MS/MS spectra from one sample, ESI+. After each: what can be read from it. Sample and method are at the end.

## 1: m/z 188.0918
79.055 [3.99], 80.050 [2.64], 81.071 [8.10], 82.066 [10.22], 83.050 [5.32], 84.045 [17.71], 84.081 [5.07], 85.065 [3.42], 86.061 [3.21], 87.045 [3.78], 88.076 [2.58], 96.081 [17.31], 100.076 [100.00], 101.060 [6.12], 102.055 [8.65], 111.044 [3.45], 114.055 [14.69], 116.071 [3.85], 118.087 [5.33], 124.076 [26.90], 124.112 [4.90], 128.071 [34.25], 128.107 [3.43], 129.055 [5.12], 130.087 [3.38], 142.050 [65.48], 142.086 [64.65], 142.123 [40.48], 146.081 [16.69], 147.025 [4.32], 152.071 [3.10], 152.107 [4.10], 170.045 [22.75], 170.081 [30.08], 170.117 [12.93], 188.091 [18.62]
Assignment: Likely formula C8H13NO4 ([M+H]+, ion C8H14NO4+). Observed at 0.5 min.
Peak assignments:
- m/z 188.091 C8H14NO4+ (precursor)
- m/z 170.081 C8H12NO3+ loss of H2O
- m/z 146.081 C6H12NO3+ loss of C2H2O
- m/z 142.086 C7H12NO2+ loss of CH2O2
- m/z 142.050 C6H8NO3+ loss of C2H6O
- m/z 129.055 C6H9O3+ loss of C2H5NO
- m/z 128.071 C6H10NO2+ loss of C2H4O2
- m/z 124.076 C7H10NO+ loss of CH2O2 + H2O
- m/z 118.087 C5H12NO2+ loss of C3H2O2
- m/z 114.055 C5H8NO2+ loss of C3H6O2
- m/z 102.055 C4H8NO2+ loss of C4H6O2
- m/z 101.060 C5H9O2+ loss of C3H5NO2
- m/z 100.076 C5H10NO+ loss of C3H4O3
- m/z 96.081 C6H10N+ loss of C2H4O4
- m/z 84.081 C5H10N+ loss of C3H4O4
- m/z 84.045 C4H6NO+ loss of C4H8O3
- m/z 83.050 C5H7O+ loss of C3H7NO3
- m/z 82.066 C5H8N+ loss of C3H6O4
- m/z 81.071 C6H9+ loss of C2H5NO4

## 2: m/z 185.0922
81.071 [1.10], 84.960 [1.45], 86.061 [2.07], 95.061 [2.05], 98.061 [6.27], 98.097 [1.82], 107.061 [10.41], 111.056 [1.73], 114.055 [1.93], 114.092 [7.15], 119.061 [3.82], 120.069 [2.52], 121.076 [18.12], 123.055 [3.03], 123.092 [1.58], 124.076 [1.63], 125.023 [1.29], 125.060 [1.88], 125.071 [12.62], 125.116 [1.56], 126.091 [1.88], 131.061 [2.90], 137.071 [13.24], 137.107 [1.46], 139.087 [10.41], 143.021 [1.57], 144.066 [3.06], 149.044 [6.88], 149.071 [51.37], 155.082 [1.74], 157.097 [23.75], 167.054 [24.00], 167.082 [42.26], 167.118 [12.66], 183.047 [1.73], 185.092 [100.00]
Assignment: Likely formula C8H12N2O3 ([M+H]+, ion C8H13N2O3+). Observed at 0.5 min.
Possible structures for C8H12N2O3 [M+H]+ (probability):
- 3-[3-(hydroxymethyl)pyrazin-2-yl]propane-1,2-diol, OCc1nccnc1CC(O)CO: 0.21
- 4-pyrazin-2-ylbutane-1,2,3-triol, OCC(O)C(O)Cc1cnccn1: 0.12
- [5,6-bis(hydroxymethyl)-3-methylpyrazin-2-yl]methanol, Cc1nc(CO)c(CO)nc1CO: 0.03
- none of these: 0.64
Peak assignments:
- m/z 185.092 C8H13N2O3+ (precursor)
- m/z 167.082 C8H11N2O2+ loss of H2O
- m/z 157.097 C7H13N2O2+ loss of CO
- m/z 149.071 C8H9N2O+ loss of 2 H2O
- m/z 144.066 C6H10NO3+ loss of C2H3N
- m/z 139.087 C7H11N2O+ loss of CH2O2
- m/z 137.071 C7H9N2O+ loss of CH4O2
- m/z 131.061 C8H7N2+ loss of 3 H2O
- m/z 125.071 C6H9N2O+ loss of C2H4O2
- m/z 123.055 C6H7N2O+ loss of C2H6O2
- m/z 121.076 C7H9N2+ loss of CH2O2 + H2O
- m/z 119.061 C7H7N2+ loss of CH6O3
- m/z 114.092 C6H12NO+ loss of C2HNO2
- m/z 107.061 C6H7N2+ loss of C2H6O3
- m/z 98.061 C5H8NO+ loss of C3H5NO2
- m/z 86.061 C4H8NO+ loss of C4H5NO2

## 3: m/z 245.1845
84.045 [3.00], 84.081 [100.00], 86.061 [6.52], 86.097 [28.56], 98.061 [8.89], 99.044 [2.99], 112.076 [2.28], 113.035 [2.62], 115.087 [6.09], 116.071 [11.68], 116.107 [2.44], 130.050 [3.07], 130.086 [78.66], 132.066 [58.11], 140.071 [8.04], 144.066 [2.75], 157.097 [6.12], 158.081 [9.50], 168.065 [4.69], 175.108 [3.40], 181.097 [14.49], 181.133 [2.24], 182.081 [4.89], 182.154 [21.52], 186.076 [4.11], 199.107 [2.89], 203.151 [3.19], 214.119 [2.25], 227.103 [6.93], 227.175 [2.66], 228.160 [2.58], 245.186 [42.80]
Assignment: Low-mass fragments fit 158.081 C7H12NO3+, 157.097 C7H13N2O2+, 132.066 C5H10NO3+, 130.086 C6H12NO2+, 116.071 C5H10NO2+, 115.087 C5H11N2O+, 98.061 C5H8NO+, 86.097 C5H12N+, 86.061 C4H8NO+. Often a marker: 86.097 (leucine or isoleucine immonium); isomers are possible. No formula scored well. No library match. Observed at 0.5 min.

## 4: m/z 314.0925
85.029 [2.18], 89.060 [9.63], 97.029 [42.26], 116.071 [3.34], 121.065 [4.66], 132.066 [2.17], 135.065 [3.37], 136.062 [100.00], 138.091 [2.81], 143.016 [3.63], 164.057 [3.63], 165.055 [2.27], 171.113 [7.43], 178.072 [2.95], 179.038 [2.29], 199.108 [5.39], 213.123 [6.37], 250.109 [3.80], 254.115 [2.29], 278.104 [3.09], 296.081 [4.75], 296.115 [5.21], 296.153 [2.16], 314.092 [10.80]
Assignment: Tentatively 5'-Deoxy-5'-(methylsulfinyl)adenosine, C[S+]([O-])CC1OC(n2cnc3c(N)ncnc32)C(O)C1O (C11H15N5O4S, [M+H]+). Class: 5'-deoxyribonucleosides. Observed at 0.5 min.
Possible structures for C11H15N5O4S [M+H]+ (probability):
- 5'-Deoxy-5'-(methylsulfinyl)adenosine, C[S+]([O-])CC1OC(n2cnc3c(N)ncnc32)C(O)C1O: 0.69
- none of these: 0.31
Peak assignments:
- m/z 314.092 C11H16N5O4S+ (precursor)
- m/z 296.081 C11H14N5O3S+ loss of H2O
- m/z 199.108 C9H15N2O3+ loss of C2HN3OS
- m/z 171.113 C8H15N2O2+ loss of C3HN3O2S
- m/z 136.062 C5H6N5+ loss of C6H10O4S
- m/z 121.065 C8H9O+ loss of C3H7N5O3S
- m/z 97.029 C5H5O2+
- m/z 89.060 C4H9O2+

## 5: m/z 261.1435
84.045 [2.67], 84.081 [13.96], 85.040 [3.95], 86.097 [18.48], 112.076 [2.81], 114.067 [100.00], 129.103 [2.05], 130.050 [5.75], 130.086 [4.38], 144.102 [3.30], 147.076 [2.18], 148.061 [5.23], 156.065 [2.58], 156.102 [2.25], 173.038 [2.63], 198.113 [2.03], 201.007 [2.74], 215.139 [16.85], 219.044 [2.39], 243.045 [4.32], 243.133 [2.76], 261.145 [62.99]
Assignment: Likely formula C11H20N2O5 ([M+H]+, ion C11H21N2O5+). Observed at 0.5 min.

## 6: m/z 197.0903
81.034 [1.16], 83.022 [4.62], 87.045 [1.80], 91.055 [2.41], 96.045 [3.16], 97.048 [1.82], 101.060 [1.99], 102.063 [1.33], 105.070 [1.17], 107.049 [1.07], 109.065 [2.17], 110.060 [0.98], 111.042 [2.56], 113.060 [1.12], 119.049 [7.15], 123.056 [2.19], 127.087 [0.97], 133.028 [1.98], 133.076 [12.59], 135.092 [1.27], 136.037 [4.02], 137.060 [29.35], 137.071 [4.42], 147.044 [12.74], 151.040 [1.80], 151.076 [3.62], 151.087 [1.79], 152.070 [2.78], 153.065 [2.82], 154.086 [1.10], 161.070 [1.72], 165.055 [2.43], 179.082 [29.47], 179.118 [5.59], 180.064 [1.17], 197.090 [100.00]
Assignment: Tentative composition C7H14N2NaO3+. This spectrum alone may not be enough to confirm it. Observed at 0.5 min.

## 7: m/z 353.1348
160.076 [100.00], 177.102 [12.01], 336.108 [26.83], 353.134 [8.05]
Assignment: [M+H]+ of C16H20N2O7; a weak lead is Serotonin glucuronide, NCCc1c[nH]c2ccc(OC3OC(C(=O)O)C(O)C(O)C3O)cc12 or something close to it. Observed at 0.5 min.
Possible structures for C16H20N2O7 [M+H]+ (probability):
- Serotonin glucuronide, NCCc1c[nH]c2ccc(OC3OC(C(=O)O)C(O)C(O)C3O)cc12: 0.22
- none of these: 0.78
Peak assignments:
- m/z 353.134 C16H21N2O7+ (precursor)
- m/z 336.108 C16H18NO7+ loss of NH3
- m/z 177.102 C10H13N2O+ loss of C6H8O6
- m/z 160.076 C10H10NO+ loss of C6H11NO6

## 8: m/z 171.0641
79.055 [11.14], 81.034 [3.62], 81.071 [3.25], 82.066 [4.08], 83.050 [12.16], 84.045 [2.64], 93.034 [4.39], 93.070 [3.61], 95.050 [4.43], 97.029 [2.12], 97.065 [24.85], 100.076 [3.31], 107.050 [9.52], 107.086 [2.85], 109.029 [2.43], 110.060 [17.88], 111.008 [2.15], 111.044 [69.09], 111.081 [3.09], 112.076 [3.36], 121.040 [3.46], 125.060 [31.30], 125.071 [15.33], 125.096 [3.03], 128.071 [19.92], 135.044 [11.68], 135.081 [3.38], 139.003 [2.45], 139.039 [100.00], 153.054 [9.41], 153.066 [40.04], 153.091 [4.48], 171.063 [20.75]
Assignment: Precursor loses CH4O to 139.039, 2 H2O to 135.044, CH2O2 to 125.060. Low-mass fragments fit 139.039 C7H7O3+, 125.071 C6H9N2O+, 125.060 C7H9O2+, 111.044 C6H7O2+, 110.060 C6H8NO+, 107.050 C7H7O+, 97.065 C6H9O+, 83.050 C5H7O+, 79.055 C6H7+. No formula scored well. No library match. Observed at 0.6 min.

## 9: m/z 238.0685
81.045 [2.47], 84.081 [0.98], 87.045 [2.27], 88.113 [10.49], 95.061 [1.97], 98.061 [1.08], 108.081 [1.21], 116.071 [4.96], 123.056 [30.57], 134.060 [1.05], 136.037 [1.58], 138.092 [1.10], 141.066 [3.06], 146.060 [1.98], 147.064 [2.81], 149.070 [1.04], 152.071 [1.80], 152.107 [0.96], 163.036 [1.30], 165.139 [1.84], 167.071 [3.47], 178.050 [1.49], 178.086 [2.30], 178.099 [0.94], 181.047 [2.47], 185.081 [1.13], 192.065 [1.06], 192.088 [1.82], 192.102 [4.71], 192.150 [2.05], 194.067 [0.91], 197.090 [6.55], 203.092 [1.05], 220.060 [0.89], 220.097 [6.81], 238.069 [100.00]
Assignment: Tentative composition C9H13NNaO5+. Another ion of the same compound would help confirm this. Observed at 0.6 min.

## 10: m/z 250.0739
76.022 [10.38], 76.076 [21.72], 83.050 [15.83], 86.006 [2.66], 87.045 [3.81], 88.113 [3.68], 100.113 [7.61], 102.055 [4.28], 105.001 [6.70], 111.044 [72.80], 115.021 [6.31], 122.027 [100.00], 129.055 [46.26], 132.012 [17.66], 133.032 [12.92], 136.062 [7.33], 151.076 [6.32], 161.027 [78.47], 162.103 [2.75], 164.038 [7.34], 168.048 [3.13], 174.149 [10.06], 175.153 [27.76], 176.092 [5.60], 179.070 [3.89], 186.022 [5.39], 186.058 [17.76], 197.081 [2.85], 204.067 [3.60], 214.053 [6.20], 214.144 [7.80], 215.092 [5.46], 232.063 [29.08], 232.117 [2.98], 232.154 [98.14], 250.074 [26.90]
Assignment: Likely formula C9H15NO5S ([M+H]+, ion C9H16NO5S+). Class: Carboxylic acids and derivatives. Observed at 0.6 min.
Possible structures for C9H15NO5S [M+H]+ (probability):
- CCC(=O)CC(SCC(N)C(=O)O)C(=O)O (in silico): 0.12
- none of these: 0.88
Peak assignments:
- m/z 250.074 C9H16NO5S+ (precursor)
- m/z 232.063 C9H14NO4S+ loss of H2O
- m/z 214.053 C9H12NO3S+ loss of 2 H2O
- m/z 186.058 C8H12NO2S+ loss of CH2O2 + H2O
- m/z 186.022 C7H8NO3S+ loss of C2H8O2
- m/z 176.092 C7H14NO4+ loss of C2H2OS
- m/z 164.038 C5H10NO3S+ loss of C4H6O2
- m/z 161.027 C6H9O3S+ loss of C3H7NO2
- m/z 151.076 C9H11O2+ loss of H5NO3S
- m/z 133.032 C5H9O2S+ loss of C4H7NO3
- m/z 132.012 C4H6NO2S+ loss of C5H10O3
- m/z 129.055 C6H9O3+ loss of C3H7NO2S
- m/z 122.027 C3H8NO2S+ loss of C6H8O3
- m/z 115.021 C5H7OS+ loss of C4H9NO4
- m/z 111.044 C6H7O2+ loss of C3H9NO3S
- m/z 105.001 C3H5O2S+ loss of C6H11NO3
- m/z 102.055 C4H8NO2+ loss of C5H8O3S
- m/z 100.113 C6H14N+ loss of C3H2O5S
- m/z 83.050 C5H7O+ loss of C4H9NO4S
- m/z 76.076 C3H10NO+ loss of C6H6O4S
- m/z 76.022 C2H6NS+ loss of C7H10O5

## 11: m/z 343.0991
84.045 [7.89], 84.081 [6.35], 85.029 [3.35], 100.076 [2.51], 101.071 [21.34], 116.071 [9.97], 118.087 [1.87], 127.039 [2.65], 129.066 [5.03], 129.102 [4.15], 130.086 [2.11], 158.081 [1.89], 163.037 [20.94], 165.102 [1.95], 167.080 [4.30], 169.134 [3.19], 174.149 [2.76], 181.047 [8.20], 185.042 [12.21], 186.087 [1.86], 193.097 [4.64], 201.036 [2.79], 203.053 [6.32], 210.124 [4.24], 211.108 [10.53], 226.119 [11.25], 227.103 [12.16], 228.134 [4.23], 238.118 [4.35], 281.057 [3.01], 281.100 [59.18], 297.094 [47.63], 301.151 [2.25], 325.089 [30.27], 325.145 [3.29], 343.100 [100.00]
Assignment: Precursor loses H2O to 325.089, CH2O2 to 297.094, C6H10O5 to 181.047, C6H12O6 to 163.037. Low-mass fragments fit 129.102 C6H13N2O+, 129.066 C5H9N2O2+, 116.071 C5H10NO2+, 101.071 C4H9N2O+, 85.029 C4H5O2+, 84.081 C5H10N+, 84.045 C4H6NO+. No formula scored well. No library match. Observed at 0.6 min.

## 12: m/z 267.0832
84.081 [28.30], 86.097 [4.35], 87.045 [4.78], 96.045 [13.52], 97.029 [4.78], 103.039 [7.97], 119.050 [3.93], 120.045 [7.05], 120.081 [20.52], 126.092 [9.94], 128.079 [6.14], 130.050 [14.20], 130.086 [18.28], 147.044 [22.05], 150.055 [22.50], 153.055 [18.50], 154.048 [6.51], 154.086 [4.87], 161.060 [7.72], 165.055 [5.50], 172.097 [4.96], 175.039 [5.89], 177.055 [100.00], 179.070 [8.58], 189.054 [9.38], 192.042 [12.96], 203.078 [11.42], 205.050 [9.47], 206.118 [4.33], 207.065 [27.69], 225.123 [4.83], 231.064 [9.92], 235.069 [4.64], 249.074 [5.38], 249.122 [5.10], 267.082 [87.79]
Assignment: Low-mass fragments fit 130.050 C5H8NO3+, 103.039 C4H7O3+. No formula scored well. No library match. Observed at 0.7 min.

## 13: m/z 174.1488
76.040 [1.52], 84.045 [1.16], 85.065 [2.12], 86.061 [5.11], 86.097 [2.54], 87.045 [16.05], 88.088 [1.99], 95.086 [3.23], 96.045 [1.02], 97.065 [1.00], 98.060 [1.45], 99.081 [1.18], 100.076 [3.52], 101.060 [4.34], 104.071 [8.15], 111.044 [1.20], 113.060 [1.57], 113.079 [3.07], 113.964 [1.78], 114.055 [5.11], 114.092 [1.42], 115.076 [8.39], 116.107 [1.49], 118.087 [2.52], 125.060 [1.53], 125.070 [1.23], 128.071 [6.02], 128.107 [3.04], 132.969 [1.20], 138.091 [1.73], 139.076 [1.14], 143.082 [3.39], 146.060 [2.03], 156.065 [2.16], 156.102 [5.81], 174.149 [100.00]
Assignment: Likely formula C9H19NO2 ([M+H]+, ion C9H20NO2+). Observed at 0.7 min.
Peak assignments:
- m/z 174.149 C9H20NO2+ (precursor)
- m/z 128.107 C7H14NO+ loss of C2H6O
- m/z 118.087 C5H12NO2+ loss of C4H8
- m/z 116.107 C6H14NO+ loss of C3H6O
- m/z 115.076 C6H11O2+ loss of C3H9N
- m/z 114.092 C6H12NO+ loss of C3H8O
- m/z 104.071 C4H10NO2+ loss of C5H10
- m/z 101.060 C5H9O2+ loss of C4H11N
- m/z 100.076 C5H10NO+ loss of C4H10O
- m/z 99.081 C6H11O+ loss of C3H9NO
- m/z 97.065 C6H9O+ loss of C3H11NO
- m/z 95.086 C7H11+ loss of C2H9NO2
- m/z 87.045 C4H7O2+ loss of C5H13N
- m/z 86.097 C5H12N+ loss of C4H8O2
- m/z 86.061 C4H8NO+ loss of C5H12O
- m/z 85.065 C5H9O+ loss of C4H11NO
- m/z 84.045 C4H6NO+ loss of C5H14O
- m/z 76.040 C2H6NO2+ loss of C7H14

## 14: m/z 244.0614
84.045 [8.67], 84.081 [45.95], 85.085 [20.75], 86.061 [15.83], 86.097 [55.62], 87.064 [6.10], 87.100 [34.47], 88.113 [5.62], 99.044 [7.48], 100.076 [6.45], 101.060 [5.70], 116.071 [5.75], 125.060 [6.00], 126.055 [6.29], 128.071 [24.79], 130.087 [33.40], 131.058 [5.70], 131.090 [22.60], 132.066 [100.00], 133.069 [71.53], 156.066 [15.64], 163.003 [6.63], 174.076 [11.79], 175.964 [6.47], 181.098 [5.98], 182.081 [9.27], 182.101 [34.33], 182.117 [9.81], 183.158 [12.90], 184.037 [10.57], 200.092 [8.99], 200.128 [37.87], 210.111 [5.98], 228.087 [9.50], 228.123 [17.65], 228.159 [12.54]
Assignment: Likely formula C8H15NO4S ([M+Na]+, ion C8H15NNaO4S+). Class: Carboxylic acids and derivatives. Another ion of the same compound would help confirm this. Observed at 0.7 min.
Peak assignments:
- m/z 174.076 C7H12NO4+ loss of CH3NaS
- m/z 156.066 C7H10NO3+ loss of CH5NaOS
- m/z 133.069 C6H13OS+ loss of C2H2NNaO3
- m/z 132.066 C5H10NO3+ loss of C3H5NaOS
- m/z 131.090 C7H15S+ loss of CNNaO4
- m/z 130.087 C6H12NO2+ loss of C2H3NaO2S
- m/z 128.071 C6H10NO2+ loss of C2H5NaO2S
- m/z 126.055 C6H8NO2+ loss of C2H7NaO2S
- m/z 125.060 C7H9O2+ loss of CH6NNaO2S
- m/z 116.071 C5H10NO2+ loss of C3H5NaO2S
- m/z 101.060 C5H9O2+ loss of C3H6NNaO2S
- m/z 100.076 C5H10NO+ loss of C3H5NaO3S
- m/z 99.044 C5H7O2+ loss of C3H8NNaO2S
- m/z 88.113 C5H14N+ loss of C3HNaO4S
- m/z 86.097 C5H12N+ loss of C3H3NaO4S
- m/z 86.061 C4H8NO+ loss of C4H7NaO3S
- m/z 84.081 C5H10N+ loss of C3H5NaO4S
- m/z 84.045 C4H6NO+ loss of C4H9NaO3S

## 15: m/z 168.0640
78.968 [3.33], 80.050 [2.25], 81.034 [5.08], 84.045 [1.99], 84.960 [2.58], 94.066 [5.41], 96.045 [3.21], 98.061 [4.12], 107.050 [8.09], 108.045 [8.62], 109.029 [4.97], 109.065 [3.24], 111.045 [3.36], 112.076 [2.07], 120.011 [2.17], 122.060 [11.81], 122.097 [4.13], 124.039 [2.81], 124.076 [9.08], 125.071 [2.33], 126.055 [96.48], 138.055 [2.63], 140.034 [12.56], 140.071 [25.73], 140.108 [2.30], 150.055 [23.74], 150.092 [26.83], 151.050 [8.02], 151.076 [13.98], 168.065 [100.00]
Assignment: Low-mass fragments fit 140.071 C7H10NO2+, 140.034 C6H6NO3+, 126.055 C6H8NO2+, 124.076 C7H10NO+, 122.060 C7H8NO+, 109.029 C6H5O2+. No formula scored well. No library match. Observed at 0.7 min.

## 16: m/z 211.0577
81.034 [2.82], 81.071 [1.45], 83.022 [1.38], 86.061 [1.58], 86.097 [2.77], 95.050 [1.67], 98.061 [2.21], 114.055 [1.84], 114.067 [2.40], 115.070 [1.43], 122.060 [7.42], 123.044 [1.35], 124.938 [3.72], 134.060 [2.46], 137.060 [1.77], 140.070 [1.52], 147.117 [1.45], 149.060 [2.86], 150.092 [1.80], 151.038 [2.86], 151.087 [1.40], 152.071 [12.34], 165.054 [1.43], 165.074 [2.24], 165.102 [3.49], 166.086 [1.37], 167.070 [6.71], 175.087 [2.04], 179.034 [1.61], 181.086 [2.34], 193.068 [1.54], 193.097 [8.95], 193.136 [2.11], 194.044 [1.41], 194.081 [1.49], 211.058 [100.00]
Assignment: Low-mass fragments fit 114.067 C4H8N3O+, 95.050 C6H7O+, 81.071 C6H9+, 81.034 C5H5O+. No formula scored well. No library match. Observed at 0.7 min.

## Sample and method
Organism or sample type: Mus musculus
Instrument: Q Exactive
Study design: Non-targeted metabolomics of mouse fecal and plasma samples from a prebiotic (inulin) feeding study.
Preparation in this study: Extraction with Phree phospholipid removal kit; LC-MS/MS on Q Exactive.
Treatment: inulin prebiotic
Extract: Phree phospholipid removal kit
Study: Plasma and Fecal Samples
MassIVE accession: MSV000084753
